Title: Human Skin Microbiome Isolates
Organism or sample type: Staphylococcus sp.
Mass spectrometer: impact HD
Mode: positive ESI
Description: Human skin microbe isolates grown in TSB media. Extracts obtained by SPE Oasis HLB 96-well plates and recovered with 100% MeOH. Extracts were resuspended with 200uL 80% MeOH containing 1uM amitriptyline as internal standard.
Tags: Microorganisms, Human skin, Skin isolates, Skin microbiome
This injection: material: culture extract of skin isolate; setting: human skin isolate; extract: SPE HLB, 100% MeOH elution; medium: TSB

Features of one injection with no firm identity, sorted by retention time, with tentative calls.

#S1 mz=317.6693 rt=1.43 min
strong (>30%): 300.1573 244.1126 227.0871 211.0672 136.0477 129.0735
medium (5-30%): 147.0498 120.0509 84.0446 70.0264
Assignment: Low-mass fragments fit 84.0446 C4H6NO+. Possible markers: 84.0446 (glutamate or glutamine fragment).

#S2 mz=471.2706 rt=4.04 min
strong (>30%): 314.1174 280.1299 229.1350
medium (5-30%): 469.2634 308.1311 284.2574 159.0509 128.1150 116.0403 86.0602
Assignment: Low-mass fragments fit 86.0602 C4H8NO+.

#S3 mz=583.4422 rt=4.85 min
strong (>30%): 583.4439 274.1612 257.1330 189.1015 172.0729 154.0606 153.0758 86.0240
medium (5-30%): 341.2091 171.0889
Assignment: Low-mass fragments fit 154.0606 C6H8N3O2+, 153.0758 C5H13O5+, 86.0240 C3H4NO2+.

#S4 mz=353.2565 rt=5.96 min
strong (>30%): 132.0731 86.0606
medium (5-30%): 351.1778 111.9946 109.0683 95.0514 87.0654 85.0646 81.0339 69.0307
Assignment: Low-mass fragments fit 86.0606 C4H8NO+, 85.0646 C5H9O+, 81.0339 C5H5O+.

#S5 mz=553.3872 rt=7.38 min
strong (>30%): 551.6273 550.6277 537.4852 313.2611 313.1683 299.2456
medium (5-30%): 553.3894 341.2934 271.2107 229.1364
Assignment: Unassigned.
